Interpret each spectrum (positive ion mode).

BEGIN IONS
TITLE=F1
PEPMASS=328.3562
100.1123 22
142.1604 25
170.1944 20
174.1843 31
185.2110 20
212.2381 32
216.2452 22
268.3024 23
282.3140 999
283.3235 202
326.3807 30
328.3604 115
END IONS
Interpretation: Tentative composition C21H46NO+. This spectrum alone may not be enough to confirm it. Observed at 10.0 min.

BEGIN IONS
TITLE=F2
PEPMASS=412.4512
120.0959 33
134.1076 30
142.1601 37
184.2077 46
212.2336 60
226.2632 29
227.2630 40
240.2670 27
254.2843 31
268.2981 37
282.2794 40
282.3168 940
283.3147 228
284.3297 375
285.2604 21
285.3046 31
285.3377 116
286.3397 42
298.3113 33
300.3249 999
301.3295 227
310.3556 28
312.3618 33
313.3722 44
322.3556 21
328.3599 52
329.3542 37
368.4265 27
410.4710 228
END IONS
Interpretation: The ion is C27H58NO+. A better scan would help confirm this. Observed at 10.1 min.

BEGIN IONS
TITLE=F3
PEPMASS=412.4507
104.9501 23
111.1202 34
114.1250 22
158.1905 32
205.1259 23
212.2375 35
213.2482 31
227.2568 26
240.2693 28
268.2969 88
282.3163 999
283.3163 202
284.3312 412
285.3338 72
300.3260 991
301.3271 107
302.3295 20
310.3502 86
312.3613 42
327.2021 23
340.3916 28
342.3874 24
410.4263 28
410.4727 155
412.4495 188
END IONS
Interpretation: Tentative composition C27H58NO+. Observed at 10.1 min.
Peak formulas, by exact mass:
  m/z 412.4495 C27H58NO+ (precursor)
  m/z 312.3613 C21H46N+ loss of C6H12O
  m/z 300.3260 C19H42NO+ loss of C8H16
  m/z 284.3312 C19H42N+ loss of C8H16O
  m/z 282.3163 C19H40N+ loss of C8H18O

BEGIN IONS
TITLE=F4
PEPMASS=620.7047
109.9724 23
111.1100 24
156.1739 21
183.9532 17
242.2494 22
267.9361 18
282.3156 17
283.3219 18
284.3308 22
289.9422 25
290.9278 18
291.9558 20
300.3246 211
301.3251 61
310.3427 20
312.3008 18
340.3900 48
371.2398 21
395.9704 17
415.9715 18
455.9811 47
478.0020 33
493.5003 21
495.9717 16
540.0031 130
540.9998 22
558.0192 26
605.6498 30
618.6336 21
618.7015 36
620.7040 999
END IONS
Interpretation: Likely inorganic or metal-containing ion. A better scan would help confirm this. Observed at 10.1 min.

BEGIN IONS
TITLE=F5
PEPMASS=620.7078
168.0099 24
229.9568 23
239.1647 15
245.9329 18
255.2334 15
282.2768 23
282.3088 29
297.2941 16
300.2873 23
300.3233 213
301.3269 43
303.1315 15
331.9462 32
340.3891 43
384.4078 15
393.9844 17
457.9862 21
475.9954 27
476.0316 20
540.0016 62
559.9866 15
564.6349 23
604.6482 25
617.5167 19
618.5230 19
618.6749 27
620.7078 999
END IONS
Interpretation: Likely inorganic or metal-containing ion. A better scan would help confirm this. Observed at 10.2 min.

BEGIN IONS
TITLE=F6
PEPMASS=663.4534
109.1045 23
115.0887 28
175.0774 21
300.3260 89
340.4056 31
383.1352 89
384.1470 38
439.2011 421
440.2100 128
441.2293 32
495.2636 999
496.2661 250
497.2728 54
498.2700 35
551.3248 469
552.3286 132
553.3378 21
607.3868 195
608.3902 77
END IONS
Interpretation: Tentative composition C42H64O4P+. This ion alone may not settle the call. Observed at 10.3 min.

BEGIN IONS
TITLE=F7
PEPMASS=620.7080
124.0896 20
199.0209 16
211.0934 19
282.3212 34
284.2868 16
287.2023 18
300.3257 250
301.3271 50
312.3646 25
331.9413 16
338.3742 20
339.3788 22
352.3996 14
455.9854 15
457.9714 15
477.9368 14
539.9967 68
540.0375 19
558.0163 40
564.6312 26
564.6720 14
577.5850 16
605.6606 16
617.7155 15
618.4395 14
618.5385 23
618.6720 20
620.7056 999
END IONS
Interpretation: Likely inorganic or metal-containing ion. A better scan would help confirm this. Observed at 10.4 min.

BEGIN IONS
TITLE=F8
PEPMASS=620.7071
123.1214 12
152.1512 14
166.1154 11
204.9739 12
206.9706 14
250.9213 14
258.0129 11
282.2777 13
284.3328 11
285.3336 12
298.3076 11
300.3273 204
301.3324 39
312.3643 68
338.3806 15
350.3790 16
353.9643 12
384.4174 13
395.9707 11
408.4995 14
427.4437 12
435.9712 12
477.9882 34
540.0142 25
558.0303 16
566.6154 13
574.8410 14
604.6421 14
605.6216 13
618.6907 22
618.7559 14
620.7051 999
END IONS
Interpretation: Likely inorganic or metal-containing ion. A better scan would help confirm this. Observed at 10.4 min.

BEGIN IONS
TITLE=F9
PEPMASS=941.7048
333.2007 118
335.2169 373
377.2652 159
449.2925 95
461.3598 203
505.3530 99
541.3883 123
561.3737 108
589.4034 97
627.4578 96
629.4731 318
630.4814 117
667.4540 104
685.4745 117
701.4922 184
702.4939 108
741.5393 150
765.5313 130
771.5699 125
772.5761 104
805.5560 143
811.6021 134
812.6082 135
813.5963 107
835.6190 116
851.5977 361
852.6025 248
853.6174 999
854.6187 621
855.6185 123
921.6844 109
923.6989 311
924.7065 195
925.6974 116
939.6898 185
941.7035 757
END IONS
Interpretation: Tentative composition C55H98NaO10+. This spectrum alone may not be enough to confirm it. Observed at 10.4 min.

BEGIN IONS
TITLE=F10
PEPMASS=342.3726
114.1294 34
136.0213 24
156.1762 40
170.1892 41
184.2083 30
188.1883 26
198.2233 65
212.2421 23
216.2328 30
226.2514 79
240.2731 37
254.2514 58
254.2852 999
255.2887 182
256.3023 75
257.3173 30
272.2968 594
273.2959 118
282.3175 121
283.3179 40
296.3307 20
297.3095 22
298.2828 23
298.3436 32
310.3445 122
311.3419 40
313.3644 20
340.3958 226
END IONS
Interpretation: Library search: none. Ranked ion formulas (unconfirmed): C22H48NO+ (score 0.48, explains 33%). Observed at 10.5 min.

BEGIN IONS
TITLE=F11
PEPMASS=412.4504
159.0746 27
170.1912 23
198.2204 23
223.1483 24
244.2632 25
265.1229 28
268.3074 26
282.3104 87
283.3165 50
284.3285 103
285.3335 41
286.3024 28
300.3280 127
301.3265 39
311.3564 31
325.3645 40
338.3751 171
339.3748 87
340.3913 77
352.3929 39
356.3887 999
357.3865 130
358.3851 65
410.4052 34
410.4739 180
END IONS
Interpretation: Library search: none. Ranked ion formulas (unconfirmed): C27H58NO+ (score 0.23, explains 29%). Mass differences fit C4H8 to 356.3887. Observed at 10.6 min.

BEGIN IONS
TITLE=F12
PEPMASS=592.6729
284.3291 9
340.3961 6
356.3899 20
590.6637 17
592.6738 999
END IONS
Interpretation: Tentative composition C41H86N+. Observed at 10.7 min.

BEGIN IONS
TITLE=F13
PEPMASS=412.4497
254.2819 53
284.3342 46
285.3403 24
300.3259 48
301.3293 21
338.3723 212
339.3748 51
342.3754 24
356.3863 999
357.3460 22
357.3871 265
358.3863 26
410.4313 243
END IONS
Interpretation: Tentative composition C27H58NO+. A better scan would help confirm this. Observed at 10.7 min.

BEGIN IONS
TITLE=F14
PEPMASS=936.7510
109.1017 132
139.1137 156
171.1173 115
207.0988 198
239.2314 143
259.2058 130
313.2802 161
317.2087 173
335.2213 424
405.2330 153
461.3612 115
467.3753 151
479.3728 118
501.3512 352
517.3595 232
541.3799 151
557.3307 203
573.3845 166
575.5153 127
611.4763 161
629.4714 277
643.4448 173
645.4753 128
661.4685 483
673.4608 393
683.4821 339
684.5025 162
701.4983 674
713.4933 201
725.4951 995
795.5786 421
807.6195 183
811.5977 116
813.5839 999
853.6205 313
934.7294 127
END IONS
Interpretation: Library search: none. No confident formula. Low-mass fragments fit 171.1173 C13H15+, 109.1017 C8H13+. Observed at 10.8 min.

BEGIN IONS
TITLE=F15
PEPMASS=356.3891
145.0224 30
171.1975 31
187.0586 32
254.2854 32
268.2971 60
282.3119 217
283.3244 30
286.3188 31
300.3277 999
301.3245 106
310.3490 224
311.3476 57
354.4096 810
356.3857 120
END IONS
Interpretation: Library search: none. No confident formula. Mass differences fit C2H6O to 310.3490, C4H8 to 300.3277. Observed at 10.9 min.

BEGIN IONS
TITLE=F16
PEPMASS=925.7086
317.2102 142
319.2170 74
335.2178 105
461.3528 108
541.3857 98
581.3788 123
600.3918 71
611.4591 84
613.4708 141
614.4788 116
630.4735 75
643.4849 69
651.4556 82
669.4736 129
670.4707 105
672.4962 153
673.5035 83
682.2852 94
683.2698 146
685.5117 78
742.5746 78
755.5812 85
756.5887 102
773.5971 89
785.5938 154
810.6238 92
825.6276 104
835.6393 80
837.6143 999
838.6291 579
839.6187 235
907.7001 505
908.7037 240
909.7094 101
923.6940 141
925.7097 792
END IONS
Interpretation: Tentative composition C55H98NaO9+. Observed at 11.0 min.

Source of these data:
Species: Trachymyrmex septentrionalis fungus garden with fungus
Acquired on: maXis
Extract: dichloromethane-methanol 2:1
Method: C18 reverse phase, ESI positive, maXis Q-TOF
Strain: JKS1884
Material: fungus garden
Dataset: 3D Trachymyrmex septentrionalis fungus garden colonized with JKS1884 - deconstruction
